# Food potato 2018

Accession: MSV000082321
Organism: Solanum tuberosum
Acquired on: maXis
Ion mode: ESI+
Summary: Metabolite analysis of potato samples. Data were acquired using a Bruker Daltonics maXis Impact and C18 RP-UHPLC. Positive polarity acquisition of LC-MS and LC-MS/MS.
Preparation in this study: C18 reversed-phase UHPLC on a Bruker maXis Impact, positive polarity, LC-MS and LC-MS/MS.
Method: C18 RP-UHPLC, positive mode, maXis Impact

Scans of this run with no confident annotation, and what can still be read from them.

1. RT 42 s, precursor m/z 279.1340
strong (>30%): 129.101 136.075 [C8H10NO+ (loss of C6H9NO3)]
medium (5-30%): 70.069 72.083 84.083 91.054 [C7H7+ (loss of C7H12N2O4)] 110.073 113.072 116.069 [C5H10NO2+ (loss of C9H9NO2)] 119.050 127.088 [C6H11N2O+ (loss of C8H8O3)] 130.084 137.079 141.102 [C7H13N2O+ (loss of C7H6O3)]
-> Likely tyrosyl-proline, NC(Cc1ccc(O)cc1)C(=O)N1CCCC1C(=O)O or a close isomer (C14H18N2O4, [M+H]+). Class: Carboxylic acids and derivatives. Estimated probability 0.89.
Structure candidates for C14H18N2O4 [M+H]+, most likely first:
  tyrosyl-proline, NC(Cc1ccc(O)cc1)C(=O)N1CCCC1C(=O)O: 0.89
  not listed: 0.11

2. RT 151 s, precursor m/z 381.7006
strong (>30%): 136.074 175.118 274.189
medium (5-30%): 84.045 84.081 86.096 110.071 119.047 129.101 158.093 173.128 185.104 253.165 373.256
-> By mass alone: 110.071 C5H8N3+, 86.096 C5H12N+, 84.081 C5H10N+. Commonly read as 110.071 (histidine immonium), 86.096 (leucine or isoleucine immonium), though other structures fit.

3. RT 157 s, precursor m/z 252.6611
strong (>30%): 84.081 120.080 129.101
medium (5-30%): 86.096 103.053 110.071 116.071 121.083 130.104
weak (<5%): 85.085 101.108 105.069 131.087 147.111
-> No confident match or formula.

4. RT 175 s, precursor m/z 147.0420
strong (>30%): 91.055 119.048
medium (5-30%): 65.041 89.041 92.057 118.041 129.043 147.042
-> Mass differences fit CO to 119.048. By mass alone: 91.055 C7H7+. Commonly read as 91.055 (benzyl or tropylium), though other structures fit.

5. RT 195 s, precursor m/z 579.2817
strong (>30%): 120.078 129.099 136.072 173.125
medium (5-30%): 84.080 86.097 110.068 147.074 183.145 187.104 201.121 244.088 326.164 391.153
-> By mass alone: 86.097 C5H12N+, 84.080 C5H10N+. Commonly read as 86.097 (leucine or isoleucine immonium), 84.080 (lysine or pipecolate immonium), though other structures fit.

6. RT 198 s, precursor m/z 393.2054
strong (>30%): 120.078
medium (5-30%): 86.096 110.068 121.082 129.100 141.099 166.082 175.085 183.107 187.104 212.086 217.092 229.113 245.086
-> By mass alone: 86.096 C5H12N+.

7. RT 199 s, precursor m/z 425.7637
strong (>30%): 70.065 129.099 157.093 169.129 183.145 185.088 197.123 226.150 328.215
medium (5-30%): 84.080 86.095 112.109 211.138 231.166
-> By mass alone: 86.095 C5H12N+, 84.080 C5H10N+, 70.065 C4H8N+. Commonly read as 86.095 (leucine or isoleucine immonium), 84.080 (lysine or pipecolate immonium), 70.065 (proline immonium), though other structures fit.

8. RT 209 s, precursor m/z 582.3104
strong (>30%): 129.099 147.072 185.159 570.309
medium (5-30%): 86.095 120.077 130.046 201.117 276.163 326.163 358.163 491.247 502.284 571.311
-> Mass differences fit C3H9NO2 to 491.247.
